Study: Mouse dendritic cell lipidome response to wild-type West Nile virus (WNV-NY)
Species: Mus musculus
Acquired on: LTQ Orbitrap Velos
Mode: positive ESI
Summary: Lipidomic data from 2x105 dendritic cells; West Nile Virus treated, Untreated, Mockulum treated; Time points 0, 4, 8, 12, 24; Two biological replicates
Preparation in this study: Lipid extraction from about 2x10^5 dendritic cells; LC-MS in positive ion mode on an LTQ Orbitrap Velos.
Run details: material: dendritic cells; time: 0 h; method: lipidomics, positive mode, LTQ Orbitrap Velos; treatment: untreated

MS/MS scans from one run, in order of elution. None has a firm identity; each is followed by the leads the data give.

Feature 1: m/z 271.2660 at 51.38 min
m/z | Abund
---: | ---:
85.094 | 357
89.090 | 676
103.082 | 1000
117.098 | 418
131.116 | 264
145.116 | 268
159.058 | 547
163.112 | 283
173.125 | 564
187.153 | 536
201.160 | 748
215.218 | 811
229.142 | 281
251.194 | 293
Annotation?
Ion formula probably C17H35O2+. Much of the strong signal is not assigned to this ion.

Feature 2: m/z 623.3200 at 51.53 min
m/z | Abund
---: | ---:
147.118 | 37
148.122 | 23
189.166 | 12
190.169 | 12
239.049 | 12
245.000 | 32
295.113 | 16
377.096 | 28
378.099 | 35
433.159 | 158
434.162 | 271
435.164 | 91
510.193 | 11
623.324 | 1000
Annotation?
Ion formula probably C33H51O7P2+. What was isolated is the M+2 isotope of that ion.

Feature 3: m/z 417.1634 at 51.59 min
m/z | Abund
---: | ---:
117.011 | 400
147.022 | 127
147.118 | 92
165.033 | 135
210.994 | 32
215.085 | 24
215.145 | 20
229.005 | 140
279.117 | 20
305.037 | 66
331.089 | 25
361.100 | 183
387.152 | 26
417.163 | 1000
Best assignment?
[M+H]+ of C19H30O6P2; a weak lead is CC(C)(C)c1ccc(OP2OCC3(COP(O)OC3)CO2)c(C(C)(C)C)c1 or something close to it. Confidence 0.52.
Assigned peaks: 147.022 = C5H8O3P+; 147.118 = C11H15+; 210.994 = C5H9O5P2+; 215.085 = C10H16O3P+; 215.145 = C15H19O+; 229.005 = C5H11O6P2+; 305.037 = C11H15O6P2+; 331.089 = C14H21O5P2+ (C5H10O lost); 361.100 = C15H23O6P2+ (C4H8 lost); 387.152 = C18H29O5P2+ (CH2O lost); 417.163 = precursor
Possible structures for C19H30O6P2 [M+H]+ (probability): CC(C)(C)c1ccc(OP2OCC3(COP(O)OC3)CO2)c(C(C)(C)C)c1, p=35%; CC(C)(C)c1cccc(C(C)(C)C)c1OP1OCC2(COP(O)OC2)CO1 (in silico), p=3%; something else, p=62%

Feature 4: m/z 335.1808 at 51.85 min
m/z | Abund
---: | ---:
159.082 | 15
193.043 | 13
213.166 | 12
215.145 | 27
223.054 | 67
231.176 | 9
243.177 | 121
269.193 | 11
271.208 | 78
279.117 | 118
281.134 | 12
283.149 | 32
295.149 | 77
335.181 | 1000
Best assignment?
Candidate ion formulas, none certain: C20H28ClO2+ 0.09. Mass differences fit C4H8 to 279.117.

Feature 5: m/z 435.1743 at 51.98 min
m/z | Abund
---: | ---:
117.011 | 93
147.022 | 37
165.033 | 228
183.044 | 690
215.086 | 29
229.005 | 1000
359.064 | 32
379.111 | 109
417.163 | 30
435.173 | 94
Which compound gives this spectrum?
Ion C19H33O7P2+, likely [M+H]+ of C19H32O7P2; structure open. Confidence 0.81.
Assigned peaks: 165.033 = C5H10O4P+; 229.005 = C5H11O6P2+; 379.111 = C15H25O7P2+ (C4H8 lost); 435.173 = precursor
Possible structures for C19H32O7P2 [M+H]+ (probability): CC(C)(C)c1ccc(OP2OCC(CO)(COP(O)O)CO2)c(C(C)(C)C)c1 (in silico), p=18%; something else, p=82%

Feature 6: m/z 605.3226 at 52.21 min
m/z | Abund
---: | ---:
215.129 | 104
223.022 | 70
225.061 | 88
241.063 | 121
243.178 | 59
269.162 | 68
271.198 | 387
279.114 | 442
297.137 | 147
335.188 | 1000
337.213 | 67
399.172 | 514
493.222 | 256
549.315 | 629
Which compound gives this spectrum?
Composition C33H51O6P2+; not identified further. This scan alone may not settle the call.

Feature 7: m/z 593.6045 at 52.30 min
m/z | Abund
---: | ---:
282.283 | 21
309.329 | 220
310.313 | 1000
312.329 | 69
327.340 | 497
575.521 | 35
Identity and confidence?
[M+H]+ of C38H76N2O2; probably CCCCCCCCCCCCCCCCCC(=O)NCCNC(=O)CCCCCCCCCCCCCCCCC or a near isomer. Class: Fatty Acyls. Confidence 0.74.
Assigned peaks: 309.329 = C20H41N2+; 310.313 = C20H40NO+; 312.329 = C20H42NO+; 327.340 = C20H43N2O+
Possible structures for C38H76N2O2 [M+H]+ (probability): CCCCCCCCCCCCCCCCCC(=O)NCCNC(=O)CCCCCCCCCCCCCCCCC, p=74%; something else, p=26%

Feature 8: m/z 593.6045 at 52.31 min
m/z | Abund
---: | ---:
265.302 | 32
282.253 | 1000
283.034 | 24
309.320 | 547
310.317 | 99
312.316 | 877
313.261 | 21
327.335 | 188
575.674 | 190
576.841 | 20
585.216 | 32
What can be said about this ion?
Composition C38H77N2O2+; not identified further. Class: Fatty Acyls. This scan alone may not settle the call. Confidence 0.98.
Assigned peaks: 309.320 = C21H41O+

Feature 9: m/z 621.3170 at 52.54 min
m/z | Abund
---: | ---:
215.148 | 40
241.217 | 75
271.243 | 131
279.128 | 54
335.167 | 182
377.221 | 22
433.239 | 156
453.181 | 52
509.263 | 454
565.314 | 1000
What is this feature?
Composition C33H51O7P2+; not identified further. This scan alone may not settle the call.

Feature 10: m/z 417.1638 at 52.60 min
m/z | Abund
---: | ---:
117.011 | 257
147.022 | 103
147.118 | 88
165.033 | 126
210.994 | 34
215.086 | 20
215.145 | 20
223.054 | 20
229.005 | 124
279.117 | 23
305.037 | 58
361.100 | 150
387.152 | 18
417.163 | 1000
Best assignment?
[M+H]+ of C19H30O6P2; a weak lead is CC(C)(C)c1ccc(OP2OCC3(COP(O)OC3)CO2)c(C(C)(C)C)c1 or something close to it. Confidence 0.52.
Assigned peaks: 147.022 = C5H8O3P+; 147.118 = C11H15+; 210.994 = C5H9O5P2+; 215.086 = C10H16O3P+; 215.145 = C15H19O+; 223.054 = C11H12O3P+; 229.005 = C5H11O6P2+; 305.037 = C11H15O6P2+; 361.100 = C15H23O6P2+ (C4H8 lost); 387.152 = C18H29O5P2+ (CH2O lost); 417.163 = precursor
Possible structures for C19H30O6P2 [M+H]+ (probability): CC(C)(C)c1ccc(OP2OCC3(COP(O)OC3)CO2)c(C(C)(C)C)c1, p=35%; CC(C)(C)c1cccc(C(C)(C)C)c1OP1OCC2(COP(O)OC2)CO1 (in silico), p=3%; something else, p=62%

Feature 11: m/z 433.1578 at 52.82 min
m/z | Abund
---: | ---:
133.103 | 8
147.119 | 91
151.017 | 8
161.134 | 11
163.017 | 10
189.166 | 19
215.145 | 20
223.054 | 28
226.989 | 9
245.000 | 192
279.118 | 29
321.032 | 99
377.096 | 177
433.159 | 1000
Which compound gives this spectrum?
Mass differences fit C4H8 to 377.096. By mass alone: 161.134 C12H17+, 147.119 C11H15+.

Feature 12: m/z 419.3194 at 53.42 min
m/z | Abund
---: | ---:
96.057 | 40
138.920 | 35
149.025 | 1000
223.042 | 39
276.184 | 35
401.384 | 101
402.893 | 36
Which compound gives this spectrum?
Ion C26H43O4+, likely [M+H]+ of C26H42O4; structure open. Class: Benzene and substituted derivatives. Confidence 0.74.
Assigned peaks: 149.025 = C8H5O3+
Possible structures for C26H42O4 [M+H]+ (probability): Diisononyl phthalate, CC(C)CCCCCCOC(=O)c1ccccc1C(=O)OCCCCCCC(C)C, p=18%; something else, p=82%

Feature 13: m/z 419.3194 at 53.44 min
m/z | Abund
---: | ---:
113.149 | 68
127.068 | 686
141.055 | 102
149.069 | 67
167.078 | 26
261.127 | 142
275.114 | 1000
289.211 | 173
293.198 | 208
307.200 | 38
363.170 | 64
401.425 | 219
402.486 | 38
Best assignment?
Ion formula probably C26H43O4+. This scan alone may not settle the call. Much of the strong signal is not assigned to this ion.

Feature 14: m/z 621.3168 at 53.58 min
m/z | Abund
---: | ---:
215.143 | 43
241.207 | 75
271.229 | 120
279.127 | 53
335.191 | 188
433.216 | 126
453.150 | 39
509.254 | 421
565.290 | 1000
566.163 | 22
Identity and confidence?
Ion C33H51O7P2+, likely [M+H]+ of C33H50O7P2; structure open. Class: Benzene and substituted derivatives. This scan alone may not settle the call. Confidence 0.89.
Assigned peaks: 271.229 = C16H31O3+; 565.290 = C30H47O6P2+ (C3H4O lost)
Possible structures for C33H50O7P2 [M+H]+ (probability): CC(C)(C)c1ccc(OP2OCC3(CO2)COP(=O)(Oc2ccc(C(C)(C)C)cc2C(C)(C)C)OC3)c(C(C)(C)C)c1, p=29%; CC(C)(C)c1ccc(OP2(=O)OCC3(CO2)COP(=O)(c2ccc(C(C)(C)C)cc2C(C)(C)C)OC3)c(C(C)(C)C)c1 (in silico), p=3%; something else, p=68%

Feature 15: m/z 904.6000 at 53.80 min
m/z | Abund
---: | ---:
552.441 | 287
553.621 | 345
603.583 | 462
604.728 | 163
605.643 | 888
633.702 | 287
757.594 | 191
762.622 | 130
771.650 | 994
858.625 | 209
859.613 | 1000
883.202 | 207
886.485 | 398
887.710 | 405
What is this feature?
Ion formula probably C47H87NO13P+.

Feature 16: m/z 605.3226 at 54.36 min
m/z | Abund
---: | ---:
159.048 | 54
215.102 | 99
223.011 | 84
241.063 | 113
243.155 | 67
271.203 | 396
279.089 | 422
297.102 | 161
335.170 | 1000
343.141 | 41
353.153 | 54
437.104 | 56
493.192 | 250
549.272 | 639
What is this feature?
Composition C33H51O6P2+; not identified further. This scan alone may not settle the call.

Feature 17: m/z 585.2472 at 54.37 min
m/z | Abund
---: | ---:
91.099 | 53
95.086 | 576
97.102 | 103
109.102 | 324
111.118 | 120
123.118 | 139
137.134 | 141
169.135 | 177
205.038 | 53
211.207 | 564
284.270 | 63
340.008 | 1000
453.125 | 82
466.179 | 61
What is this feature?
By mass alone: 137.134 C10H17+, 111.118 C8H15+, 109.102 C8H13+, 97.102 C7H13+, 95.086 C7H11+.

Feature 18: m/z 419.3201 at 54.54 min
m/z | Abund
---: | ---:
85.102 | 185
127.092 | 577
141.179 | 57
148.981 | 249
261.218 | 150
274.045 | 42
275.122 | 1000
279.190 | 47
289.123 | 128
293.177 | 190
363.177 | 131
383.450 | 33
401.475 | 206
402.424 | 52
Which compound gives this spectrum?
Composition C26H43O4+; not identified further. This scan alone may not settle the call. Much of the strong signal is not assigned to this ion.

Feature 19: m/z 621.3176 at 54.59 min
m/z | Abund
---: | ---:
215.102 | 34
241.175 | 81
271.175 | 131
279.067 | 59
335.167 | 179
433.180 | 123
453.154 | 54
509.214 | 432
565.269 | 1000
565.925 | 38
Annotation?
Composition C33H51O7P2+; not identified further. This scan alone may not settle the call. Much of the strong signal is not assigned to this ion.

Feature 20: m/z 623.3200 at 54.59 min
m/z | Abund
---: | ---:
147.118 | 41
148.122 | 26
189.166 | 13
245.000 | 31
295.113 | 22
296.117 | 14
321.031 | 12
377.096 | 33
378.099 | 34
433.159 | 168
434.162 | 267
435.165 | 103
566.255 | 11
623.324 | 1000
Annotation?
Ion formula probably C33H51O7P2+. What was isolated is the M+2 isotope of that ion.

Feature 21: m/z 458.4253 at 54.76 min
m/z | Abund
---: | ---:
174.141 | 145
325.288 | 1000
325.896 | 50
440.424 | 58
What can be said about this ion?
Composition C27H56NO4+; not identified further. This scan alone may not settle the call. Much of the strong signal is not assigned to this ion.

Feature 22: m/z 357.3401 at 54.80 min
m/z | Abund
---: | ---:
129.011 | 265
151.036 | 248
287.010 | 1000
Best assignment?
Ion formula probably C22H45O3+. Another ion of the same compound would help confirm this.

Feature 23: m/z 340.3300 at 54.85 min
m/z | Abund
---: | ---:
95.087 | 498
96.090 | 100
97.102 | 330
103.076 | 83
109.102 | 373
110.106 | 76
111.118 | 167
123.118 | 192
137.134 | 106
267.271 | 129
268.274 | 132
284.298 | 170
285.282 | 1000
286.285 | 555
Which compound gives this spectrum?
By mass alone: 123.118 C9H15+, 111.118 C8H15+, 109.102 C8H13+, 97.102 C7H13+, 95.087 C7H11+.

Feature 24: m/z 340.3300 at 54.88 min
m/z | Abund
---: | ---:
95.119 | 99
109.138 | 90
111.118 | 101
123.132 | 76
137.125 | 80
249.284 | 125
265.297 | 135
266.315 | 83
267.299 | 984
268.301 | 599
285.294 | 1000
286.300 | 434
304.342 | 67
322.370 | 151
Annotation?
Mass differences fit C2H5NO2 to 265.297. By mass alone: 111.118 C8H15+.

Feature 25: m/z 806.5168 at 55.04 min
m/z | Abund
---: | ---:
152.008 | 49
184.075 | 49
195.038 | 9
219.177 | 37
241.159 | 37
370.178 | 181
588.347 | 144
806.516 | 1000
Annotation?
[M+Na]+ of C48H69N3O6; a weak lead is CC(C)Cc1cc(Cn2c(=O)n(Cc3cc(CC(C)C)c(O)c(C(C)(C)C)c3)c(=O)n(Cc3cc(CC(C)C)c(O)c(C(C)(C)C)c3)c2=O)cc(C(C)(C)C)c1O or something close to it. Class: Benzene and substituted derivatives. Confidence 0.51.
Assigned peaks: 152.008 = C3H3N3NaO3+; 184.075 = C10H11NNaO+; 195.038 = C6H8N2NaO4+; 219.177 = C15H23O+; 806.516 = precursor
Possible structures for C48H69N3O6 [M+Na]+ (probability): Irganox 3114, CC(C)(C)c1cc(Cn2c(=O)n(Cc3cc(C(C)(C)C)c(O)c(C(C)(C)C)c3)c(=O)n(Cc3cc(C(C)(C)C)c(O)c(C(C)(C)C)c3)c2=O)cc(C(C)(C)C)c1O, p=30%; CC(C)Cc1cc(Cn2c(=O)n(Cc3cc(CC(C)C)c(O)c(C(C)(C)C)c3)c(=O)n(Cc3cc(CC(C)C)c(O)c(C(C)(C)C)c3)c2=O)cc(C(C)(C)C)c1O, p=3%; something else, p=67%

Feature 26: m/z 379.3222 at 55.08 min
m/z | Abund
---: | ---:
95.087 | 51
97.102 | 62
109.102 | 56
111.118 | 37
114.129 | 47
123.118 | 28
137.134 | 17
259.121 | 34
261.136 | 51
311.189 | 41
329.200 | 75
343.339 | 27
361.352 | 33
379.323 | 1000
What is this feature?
By mass alone: 123.118 C9H15+, 114.129 C7H16N+, 111.118 C8H15+, 109.102 C8H13+, 97.102 C7H13+, 95.087 C7H11+.

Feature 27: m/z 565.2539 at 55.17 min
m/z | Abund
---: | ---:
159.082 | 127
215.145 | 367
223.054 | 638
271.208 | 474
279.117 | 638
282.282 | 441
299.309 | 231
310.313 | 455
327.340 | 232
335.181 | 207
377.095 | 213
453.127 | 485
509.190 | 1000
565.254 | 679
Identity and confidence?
Ion formula probably C29H43O7P2+. Confidence 0.58.
Assigned peaks: 159.082 = C11H11O+; 215.145 = C15H19O+; 223.054 = C11H12O3P+; 271.208 = C19H27O+; 377.095 = C15H23O7P2+; 453.127 = C21H27O7P2+; 509.190 = C25H35O7P2+ (C4H8 lost); 565.254 = precursor

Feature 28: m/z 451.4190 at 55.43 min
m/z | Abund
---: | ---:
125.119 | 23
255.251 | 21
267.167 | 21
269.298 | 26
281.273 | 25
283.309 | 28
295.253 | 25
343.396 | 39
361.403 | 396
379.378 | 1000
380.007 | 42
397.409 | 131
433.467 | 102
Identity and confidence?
Composition C29H55O3+; not identified further. This scan alone may not settle the call. Much of the strong signal is not assigned to this ion.

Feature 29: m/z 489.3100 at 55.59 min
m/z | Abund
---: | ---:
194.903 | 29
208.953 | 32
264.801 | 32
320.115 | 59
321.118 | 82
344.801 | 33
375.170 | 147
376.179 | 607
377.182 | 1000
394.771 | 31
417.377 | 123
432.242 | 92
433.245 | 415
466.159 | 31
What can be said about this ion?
Candidate ion formulas, none certain: C25H45O9+ 0.22. Mass differences fit C4H8 to 433.245.
